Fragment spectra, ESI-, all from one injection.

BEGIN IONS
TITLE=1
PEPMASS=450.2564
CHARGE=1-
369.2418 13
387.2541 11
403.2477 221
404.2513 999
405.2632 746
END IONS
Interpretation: The ion is C25H37O7-. What was isolated is the M+1 isotope of that ion. Observed at 4.6 min. Collision energy 30.

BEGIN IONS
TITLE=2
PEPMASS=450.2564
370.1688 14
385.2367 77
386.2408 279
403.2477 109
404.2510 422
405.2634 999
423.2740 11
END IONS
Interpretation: The ion is C25H37O7-. Likely class: Steroids and steroid derivatives. What was isolated is the M+1 isotope of that ion. Observed at 4.5 min. Collision energy 30.

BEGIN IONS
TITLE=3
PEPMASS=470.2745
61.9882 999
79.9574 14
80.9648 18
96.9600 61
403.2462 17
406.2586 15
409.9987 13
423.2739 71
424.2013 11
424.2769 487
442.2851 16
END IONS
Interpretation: Best ion formula, uncertain: C24H40NO8-. This scan alone may not settle the call. Observed at 4.6 min. Collision energy 30.

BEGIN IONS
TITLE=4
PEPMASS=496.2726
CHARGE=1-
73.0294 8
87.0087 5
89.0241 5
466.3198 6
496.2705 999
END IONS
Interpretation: Best ion formula, uncertain: C26H42NO6S-. Another ion of the same compound would help confirm this. Observed at 4.5 min. Collision energy 30.
Annotated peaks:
- 496.2705: precursor
- 89.0241: C3H5O3-
- 87.0087: C3H3O3-
- 73.0294: C3H5O2-

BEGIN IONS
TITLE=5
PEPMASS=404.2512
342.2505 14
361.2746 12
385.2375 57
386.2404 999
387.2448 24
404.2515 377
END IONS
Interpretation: The ion is C24H35O5-. What was isolated is the M+1 isotope of that ion. Observed at 4.5 min. Collision energy 30.

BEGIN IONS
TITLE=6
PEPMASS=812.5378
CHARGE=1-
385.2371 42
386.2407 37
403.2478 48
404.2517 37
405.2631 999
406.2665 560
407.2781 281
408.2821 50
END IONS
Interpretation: The ion is C48H75O10-. What was isolated is the M+1 isotope of that ion. Observed at 4.5 min. Collision energy 30.

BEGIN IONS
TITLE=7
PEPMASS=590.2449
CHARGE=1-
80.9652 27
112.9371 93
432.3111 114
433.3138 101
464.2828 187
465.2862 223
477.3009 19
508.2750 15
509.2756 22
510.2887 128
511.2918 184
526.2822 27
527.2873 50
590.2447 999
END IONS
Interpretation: Likely formula C27H45NO9S2 ([M-H]-, ion C27H44NO9S2-). This scan alone may not settle the call. Observed at 4.4 min. Collision energy 30.
Candidates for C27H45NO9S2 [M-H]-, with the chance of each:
- 0.07 CC(CCC(=O)O)C1CCC2C3C(O)CC4CC(NC(CSS(=O)(=O)O)C(=O)O)CCC4(C)C3CC(O)C12C (in silico)
- 0.03 CC(CCC(=O)NC(CSS(=O)(=O)O)C(=O)O)C1CCC2C3C(O)CC4CC(O)CCC4(C)C3CC(O)C12C (in silico)
- 0.90 something else
Annotated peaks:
- 590.2447: precursor
- 526.2822: C27H44NO7S- (loss of O2S)
- 510.2887: C27H44NO6S- (loss of SO3)
- 509.2756: C27H41O9- (loss of H3NS2)
- 464.2828: C26H42NO4S-
- 432.3111: C26H42NO4-
- 112.9371: HO3S2-
- 80.9652: HO3S-

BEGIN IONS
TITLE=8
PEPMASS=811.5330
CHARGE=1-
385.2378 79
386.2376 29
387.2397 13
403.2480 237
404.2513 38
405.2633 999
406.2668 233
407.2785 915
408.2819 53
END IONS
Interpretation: Best ion formula, uncertain: C48H75O10-. Observed at 4.5 min. Collision energy 30.
Annotated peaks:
- 407.2785: C24H39O5-
- 405.2633: C24H37O5-
- 403.2480: C24H35O5-
- 385.2378: C24H33O4-

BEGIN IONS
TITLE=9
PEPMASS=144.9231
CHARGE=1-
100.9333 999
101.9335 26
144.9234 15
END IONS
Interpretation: Reads as inorganic or metal-containing ion. This scan alone may not settle the call. Observed at 4.5 min. Collision energy 30.

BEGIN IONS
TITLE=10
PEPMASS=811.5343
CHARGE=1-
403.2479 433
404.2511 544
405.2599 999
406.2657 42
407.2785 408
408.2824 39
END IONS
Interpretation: Best ion formula, uncertain: C48H75O10-. Observed at 4.5 min. Collision energy 30.
Annotated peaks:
- 407.2785: C24H39O5-
- 404.2511: C31H32-•
- 403.2479: C24H35O5-

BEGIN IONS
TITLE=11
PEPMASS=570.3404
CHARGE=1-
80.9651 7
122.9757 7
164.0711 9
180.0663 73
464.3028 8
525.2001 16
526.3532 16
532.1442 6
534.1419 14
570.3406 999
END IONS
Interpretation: Likely Tyr-CA, CC(CCC(=O)NC(Cc1ccc(O)cc1)C(=O)O)C1CCC2C3C(O)CC4CC(O)CCC4(C)C3CC(O)C12C or a close isomer (C33H49NO7, [M-H]-). Observed at 4.4 min. Collision energy 30.
Candidates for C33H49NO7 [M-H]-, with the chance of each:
- 0.10 Tyr-CA, CC(CCC(=O)NC(Cc1ccc(O)cc1)C(=O)O)C1CCC2C3C(O)CC4CC(O)CCC4(C)C3CC(O)C12C
- 0.05 Tyr-aMCA, CC(CCC(=O)NC(Cc1ccc(O)cc1)C(=O)O)C1CCC2C3C(O)C(O)C4CC(O)CCC4(C)C3CCC12C (in silico)
- 0.03 CC(CCC(=O)NC(Cc1ccc(O)cc1)C(=O)O)C1C(O)CC2C3C(O)CC4CC(O)CCC4(C)C3CCC21C (in silico)
- 0.82 something else
Annotated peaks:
- 570.3406: precursor
- 526.3532: C32H48NO5- (loss of CO2)
- 180.0663: C9H10NO3-
- 164.0711: C9H10NO2-

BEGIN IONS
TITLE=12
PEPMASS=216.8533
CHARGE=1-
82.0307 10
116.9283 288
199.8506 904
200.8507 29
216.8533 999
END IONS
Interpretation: Reads as inorganic or metal-containing ion. Observed at 4.5 min. Collision energy 30.

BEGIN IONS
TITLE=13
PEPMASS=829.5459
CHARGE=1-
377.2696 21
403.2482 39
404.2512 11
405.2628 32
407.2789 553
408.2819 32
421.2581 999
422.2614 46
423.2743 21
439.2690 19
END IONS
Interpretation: Best ion formula, uncertain: C48H77O11-. Another ion of the same compound would help confirm this. Observed at 4.6 min. Collision energy 30.
Annotated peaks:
- 421.2581: C24H37O6-
- 407.2789: C24H39O5-

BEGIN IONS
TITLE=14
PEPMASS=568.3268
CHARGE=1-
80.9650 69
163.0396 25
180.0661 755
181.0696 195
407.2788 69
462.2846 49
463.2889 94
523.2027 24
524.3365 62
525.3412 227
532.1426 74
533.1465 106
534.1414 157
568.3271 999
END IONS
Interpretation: Likely formula C33H47NO7 ([M-H]-, ion C33H46NO7-). Observed at 4.5 min. Collision energy 30.

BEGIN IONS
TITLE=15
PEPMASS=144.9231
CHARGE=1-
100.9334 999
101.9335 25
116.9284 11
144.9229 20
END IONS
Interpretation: Reads as inorganic or metal-containing ion. This scan alone may not settle the call. Observed at 4.5 min. Collision energy 30.

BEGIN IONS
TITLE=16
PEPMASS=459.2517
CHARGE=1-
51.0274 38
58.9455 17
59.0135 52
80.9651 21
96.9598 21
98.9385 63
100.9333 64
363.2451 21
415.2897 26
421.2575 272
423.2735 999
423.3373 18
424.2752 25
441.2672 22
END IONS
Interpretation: Likely formula C24H40O6 ([M+Cl]-, ion C24H40ClO6-). Another ion of the same compound would help confirm this. Observed at 4.4 min. Collision energy 30.
Annotated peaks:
- 423.2735: C24H39O6- (loss of HCl)
- 59.0135: C2H3O2-

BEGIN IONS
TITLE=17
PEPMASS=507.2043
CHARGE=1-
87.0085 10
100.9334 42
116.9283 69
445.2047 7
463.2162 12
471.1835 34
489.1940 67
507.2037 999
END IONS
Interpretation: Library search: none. No confident formula. Precursor loses H2O to 489.1940, 2 H2O to 471.1835. Observed at 4.5 min. Collision energy 30.

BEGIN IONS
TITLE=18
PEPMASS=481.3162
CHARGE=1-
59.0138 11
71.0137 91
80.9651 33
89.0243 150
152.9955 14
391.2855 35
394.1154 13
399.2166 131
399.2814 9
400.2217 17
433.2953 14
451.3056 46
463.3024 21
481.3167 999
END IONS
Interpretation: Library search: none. No confident formula. Precursor loses CH2O to 451.3056. Observed at 4.5 min. Collision energy 30.

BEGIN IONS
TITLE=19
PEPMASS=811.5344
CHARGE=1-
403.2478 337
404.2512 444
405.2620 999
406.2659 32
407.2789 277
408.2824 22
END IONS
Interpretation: Best ion formula, uncertain: C48H75O10-. Observed at 4.6 min. Collision energy 30.
Annotated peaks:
- 407.2789: C24H39O5-
- 404.2512: C31H32-•
- 403.2478: C24H35O5-

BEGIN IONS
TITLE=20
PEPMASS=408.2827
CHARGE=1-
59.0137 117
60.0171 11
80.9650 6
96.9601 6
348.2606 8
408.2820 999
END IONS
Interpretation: The ion is C24H39O5-. What was isolated is the M+1 isotope of that ion. Observed at 4.5 min. Collision energy 30.

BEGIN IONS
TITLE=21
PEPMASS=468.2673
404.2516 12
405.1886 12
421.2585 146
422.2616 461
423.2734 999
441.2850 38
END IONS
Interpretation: The ion is C25H39O8-. What was isolated is the M+1 isotope of that ion. Observed at 4.4 min. Collision energy 30.

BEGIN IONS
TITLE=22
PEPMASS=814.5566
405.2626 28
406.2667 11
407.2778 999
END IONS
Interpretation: Reads as multiply charged ion. Another ion of the same compound would help confirm this. Observed at 4.5 min. Collision energy 30.

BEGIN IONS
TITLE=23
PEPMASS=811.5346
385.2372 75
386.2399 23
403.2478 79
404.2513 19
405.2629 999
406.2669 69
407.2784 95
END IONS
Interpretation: Best ion formula, uncertain: C48H75O10-. Likely class: Steroids and steroid derivatives. Observed at 4.5 min. Collision energy 30.
Annotated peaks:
- 407.2784: C24H39O5-
- 405.2629: C24H37O5-
- 403.2478: C24H35O5-
- 385.2372: C24H33O4-

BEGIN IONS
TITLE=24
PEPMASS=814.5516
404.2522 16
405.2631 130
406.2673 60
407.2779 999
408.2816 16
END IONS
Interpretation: Reads as multiply charged ion. Another ion of the same compound would help confirm this. Observed at 4.6 min. Collision energy 30.

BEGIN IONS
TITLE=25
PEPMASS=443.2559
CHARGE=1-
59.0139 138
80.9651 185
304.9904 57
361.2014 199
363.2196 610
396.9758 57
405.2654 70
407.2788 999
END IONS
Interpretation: [M+Cl]- of C24H40O5; best candidate, uncertain: cholic acid, CC(CCC(=O)O)C1CCC2C3C(O)CC4CC(O)CCC4(C)C3CC(O)C12C. Observed at 4.5 min. Collision energy 30.
Candidates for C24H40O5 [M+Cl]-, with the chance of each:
- 0.60 cholic acid, CC(CCC(=O)O)C1CCC2C3C(O)CC4CC(O)CCC4(C)C3CC(O)C12C
- 0.07 3alpha,11beta,12beta-Trihydroxy-5beta-cholan-24-oic Acid, CC(CCC(=O)O)C1CCC2C3CCC4CC(O)CCC4(C)C3C(O)C(O)C12C
- 0.07 Muricholic acid, CC(CCC(=O)O)C1CCC2C3C(O)C(O)C4CC(O)CCC4(C)C3CCC12C
- 0.05 1,3,12-Trihydroxycholan-24-oic acid, CC(CCC(=O)O)C1CCC2C3CCC4CC(O)CC(O)C4(C)C3CC(O)C12C
- 0.04 CC(CCC(=O)O)C1CCC2C3C(O)CC4CC(O)CCC4(C)C3C(O)CC12C
- 0.17 something else
Annotated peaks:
- 407.2788: C24H39O5- (loss of HCl)
- 59.0139: C2H3O2-

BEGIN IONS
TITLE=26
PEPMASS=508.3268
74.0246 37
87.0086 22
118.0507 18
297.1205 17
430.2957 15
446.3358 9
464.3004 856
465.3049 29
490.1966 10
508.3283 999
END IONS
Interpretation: Likely Thr-CA, CC(O)C(NC(=O)CCC(C)C1CCC2C3C(O)CC4CC(O)CCC4(C)C3CC(O)C12C)C(=O)O or a close isomer (C28H47NO7, [M-H]-). Likely class: Steroids and steroid derivatives. Observed at 4.5 min. Collision energy 30.
Annotated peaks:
- 508.3283: precursor
- 464.3004: C26H42NO6- (loss of C2H4O)
- 74.0246: C2H4NO2-

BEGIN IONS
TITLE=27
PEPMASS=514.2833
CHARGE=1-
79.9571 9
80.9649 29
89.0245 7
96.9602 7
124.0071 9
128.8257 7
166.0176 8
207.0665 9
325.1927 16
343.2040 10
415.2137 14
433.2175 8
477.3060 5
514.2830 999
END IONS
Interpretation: Best ion formula, uncertain: C26H44NO7S-. Observed at 4.4 min. Collision energy 30.
Candidates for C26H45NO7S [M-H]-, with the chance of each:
- 0.25 CC(CCC(=O)NCCS(=O)(=O)O)C1CCC2C3(O)CCC4CC(O)CCC4(C)C3CC(O)C12C
- 0.05 CC1CC(O)CC2CC(O)C3C(CC(O)C4(C)C(C(C)CCC(=O)NCCS(=O)(=O)O)CCC34)C12
- 0.70 something else
Annotated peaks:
- 514.2830: precursor
- 207.0665: C11H11O4-
- 166.0176: C4H8NO4S-
- 124.0071: C2H6NO3S-
- 96.9602: HO4S-
- 89.0245: C3H5O3-
- 80.9649: HO3S-

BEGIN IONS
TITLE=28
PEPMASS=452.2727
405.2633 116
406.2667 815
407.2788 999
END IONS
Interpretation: The ion is C25H39O7-. What was isolated is the M+1 isotope of that ion. Observed at 4.5 min. Collision energy 30.

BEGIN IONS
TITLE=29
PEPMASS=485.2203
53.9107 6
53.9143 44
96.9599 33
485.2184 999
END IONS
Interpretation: Best ion formula, uncertain: C24H37O8S-. Observed at 4.5 min. Collision energy 30.

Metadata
Organism: Mus musculus
Instrument: Thermo Orbitrap Exploris 120
Dose: 12 mg/kg
Treatment: sodium fluoride (gavage)
Extract: 80% methanol-water
Time: 8 weeks
Strain: C57BL/6J
Material: ileal contents
Dataset: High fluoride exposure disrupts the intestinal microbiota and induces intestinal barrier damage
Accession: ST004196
